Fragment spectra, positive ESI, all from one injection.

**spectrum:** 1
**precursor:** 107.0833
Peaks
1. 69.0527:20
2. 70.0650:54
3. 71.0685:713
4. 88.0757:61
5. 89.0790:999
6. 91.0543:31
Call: Unknown. Eluted at 294 s.

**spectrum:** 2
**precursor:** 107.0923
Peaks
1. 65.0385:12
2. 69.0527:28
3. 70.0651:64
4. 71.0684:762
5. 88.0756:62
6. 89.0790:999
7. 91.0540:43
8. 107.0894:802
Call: Unassigned. Eluted at 297 s.

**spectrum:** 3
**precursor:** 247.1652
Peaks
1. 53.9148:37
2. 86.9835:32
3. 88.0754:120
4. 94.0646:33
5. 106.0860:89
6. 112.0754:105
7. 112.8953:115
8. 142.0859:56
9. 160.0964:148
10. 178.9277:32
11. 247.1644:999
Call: Ion C11H23N2O4+, likely [M+H]+ of C11H22N2O4; structure open. Eluted at 294 s.
Assigned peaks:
  247.1644: precursor
  160.0964: C7H14NO3+
  142.0859: C7H12NO2+
  112.0754: C6H10NO+
  106.0860: C4H12NO2+
  94.0646: C6H8N+
  88.0754: C4H10NO+

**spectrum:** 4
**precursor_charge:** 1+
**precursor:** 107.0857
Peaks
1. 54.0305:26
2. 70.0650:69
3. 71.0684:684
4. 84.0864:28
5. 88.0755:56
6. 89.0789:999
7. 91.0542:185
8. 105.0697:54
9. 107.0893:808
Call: By mass alone: 105.0697 C8H9+, 91.0542 C7H7+. Eluted at 289 s.

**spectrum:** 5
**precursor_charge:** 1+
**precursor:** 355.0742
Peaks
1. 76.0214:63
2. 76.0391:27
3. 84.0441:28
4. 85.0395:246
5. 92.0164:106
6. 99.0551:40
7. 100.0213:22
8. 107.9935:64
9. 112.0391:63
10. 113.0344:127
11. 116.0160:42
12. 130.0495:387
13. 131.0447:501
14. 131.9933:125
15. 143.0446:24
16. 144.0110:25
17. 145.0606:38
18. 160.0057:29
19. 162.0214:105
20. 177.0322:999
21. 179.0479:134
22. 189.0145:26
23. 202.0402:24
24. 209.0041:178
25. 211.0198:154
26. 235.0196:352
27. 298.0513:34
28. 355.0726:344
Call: Likely Cys-Gly disulfide, NC(CSSCC(N)C(=O)NCC(=O)O)C(=O)NCC(=O)O or a close isomer (C10H18N4O6S2, [M+H]+). Likely class: Carboxylic acids and derivatives. Eluted at 372 s.
Assigned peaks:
  355.0726: precursor
  235.0196: C7H11N2O3S2+
  211.0198: C5H11N2O3S2+
  209.0041: C5H9N2O3S2+
  179.0479: C5H11N2O3S+
  177.0322: C5H9N2O3S+
  162.0214: C5H8NO3S+
  131.0447: C4H7N2O3+
  130.0495: C5H8NO3+
  116.0160: C4H6NOS+
  113.0344: C4H5N2O2+
  112.0391: C5H6NO2+
  92.0164: C2H6NOS+
  85.0395: C3H5N2O+
  76.0214: C2H6NS+
Chance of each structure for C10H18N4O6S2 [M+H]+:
  Cys-Gly disulfide, NC(CSSCC(N)C(=O)NCC(=O)O)C(=O)NCC(=O)O, p=0.74
  none of these, p=0.26

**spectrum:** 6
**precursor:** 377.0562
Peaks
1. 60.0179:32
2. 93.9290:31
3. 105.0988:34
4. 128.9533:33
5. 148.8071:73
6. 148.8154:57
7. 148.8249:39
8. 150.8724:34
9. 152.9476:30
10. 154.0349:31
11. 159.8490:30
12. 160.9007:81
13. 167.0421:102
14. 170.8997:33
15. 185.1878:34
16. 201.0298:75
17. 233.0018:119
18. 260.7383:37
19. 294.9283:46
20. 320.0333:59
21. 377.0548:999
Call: Ion formula C10H18N4NaO6S2+; adduct and structure open. Another ion of the same compound would help confirm this. Eluted at 367 s.

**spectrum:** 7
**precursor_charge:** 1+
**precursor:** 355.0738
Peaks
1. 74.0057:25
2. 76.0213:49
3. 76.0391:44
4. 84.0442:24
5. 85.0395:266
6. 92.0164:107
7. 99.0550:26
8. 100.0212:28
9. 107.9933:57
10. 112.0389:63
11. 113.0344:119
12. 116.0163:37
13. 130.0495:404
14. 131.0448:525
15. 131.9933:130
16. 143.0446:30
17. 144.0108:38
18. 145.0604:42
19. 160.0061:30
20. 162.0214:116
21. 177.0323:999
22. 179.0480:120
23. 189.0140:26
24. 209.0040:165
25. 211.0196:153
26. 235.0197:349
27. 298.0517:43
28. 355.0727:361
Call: Likely Cys-Gly disulfide, NC(CSSCC(N)C(=O)NCC(=O)O)C(=O)NCC(=O)O or a close isomer (C10H18N4O6S2, [M+H]+). Likely class: Carboxylic acids and derivatives. Eluted at 424 s.
Assigned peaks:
  355.0727: precursor
  298.0517: C8H16N3O5S2+
  235.0197: C7H11N2O3S2+
  211.0196: C5H11N2O3S2+
  209.0040: C5H9N2O3S2+
  179.0480: C5H11N2O3S+
  177.0323: C5H9N2O3S+
  162.0214: C5H8NO3S+
  145.0604: C5H9N2O3+
  131.0448: C4H7N2O3+
  130.0495: C5H8NO3+
  113.0344: C4H5N2O2+
  112.0389: C5H6NO2+
  92.0164: C2H6NOS+
  85.0395: C3H5N2O+
  76.0391: C2H6NO2+
  76.0213: C2H6NS+
Chance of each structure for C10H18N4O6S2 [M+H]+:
  Cys-Gly disulfide, NC(CSSCC(N)C(=O)NCC(=O)O)C(=O)NCC(=O)O, p=0.74
  none of these, p=0.26

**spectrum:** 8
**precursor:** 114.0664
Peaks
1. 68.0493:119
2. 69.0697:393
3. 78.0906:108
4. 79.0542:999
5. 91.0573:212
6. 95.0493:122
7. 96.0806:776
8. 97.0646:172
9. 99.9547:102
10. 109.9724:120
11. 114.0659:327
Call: Best ion formula, uncertain: C4H8N3O+. Eluted at 492 s.

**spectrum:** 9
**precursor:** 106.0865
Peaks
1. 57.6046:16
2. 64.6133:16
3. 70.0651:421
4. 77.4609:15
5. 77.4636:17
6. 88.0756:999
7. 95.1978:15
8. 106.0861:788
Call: [M+H]+ of C4H11NO2, probably Diethanolamine, OCCNCCO. Likely class: Organonitrogen compounds. Eluted at 322 s.
Assigned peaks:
  106.0861: precursor
  88.0756: C4H10NO+
  70.0651: C4H8N+
Chance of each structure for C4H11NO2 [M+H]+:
  Diethanolamine, OCCNCCO, p=0.76
  none of these, p=0.24

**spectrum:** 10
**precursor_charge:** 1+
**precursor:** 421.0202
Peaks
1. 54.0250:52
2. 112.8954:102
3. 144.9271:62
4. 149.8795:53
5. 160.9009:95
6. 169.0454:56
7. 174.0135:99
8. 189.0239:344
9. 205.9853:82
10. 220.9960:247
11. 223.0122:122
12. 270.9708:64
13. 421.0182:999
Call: Ranked ion formulas (unconfirmed): C19H9ClF3N2O4+, score 0.89. The first would be C19H8ClF3N2O4 as [M+H]+. Eluted at 371 s.

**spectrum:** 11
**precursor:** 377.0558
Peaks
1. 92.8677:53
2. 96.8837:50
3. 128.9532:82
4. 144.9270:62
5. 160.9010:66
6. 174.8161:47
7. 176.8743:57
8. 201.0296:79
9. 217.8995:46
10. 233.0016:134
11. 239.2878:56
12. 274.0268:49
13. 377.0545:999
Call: Ion formula C10H18N4NaO6S2+; adduct and structure open. Another ion of the same compound would help confirm this. Eluted at 424 s.

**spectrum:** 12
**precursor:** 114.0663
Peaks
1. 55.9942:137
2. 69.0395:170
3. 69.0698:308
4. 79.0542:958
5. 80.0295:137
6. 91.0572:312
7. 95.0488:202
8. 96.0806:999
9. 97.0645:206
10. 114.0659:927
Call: Best ion formula, uncertain: C4H8N3O+. Eluted at 312 s.

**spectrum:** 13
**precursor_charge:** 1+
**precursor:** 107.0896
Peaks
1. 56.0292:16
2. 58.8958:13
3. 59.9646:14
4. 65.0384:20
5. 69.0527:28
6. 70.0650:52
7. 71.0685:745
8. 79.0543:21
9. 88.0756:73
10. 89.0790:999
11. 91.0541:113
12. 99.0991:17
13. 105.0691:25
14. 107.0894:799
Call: Ion formula C4H12NO2+; adduct and structure open. What was isolated is the M+1 isotope of that ion. Eluted at 301 s.

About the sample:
MS platform: Thermo Fusion
Material: metabolite standards
Run type: standard
Method: positive ion mode
Title: THSTI Mass Spectral Library for Metabolomics
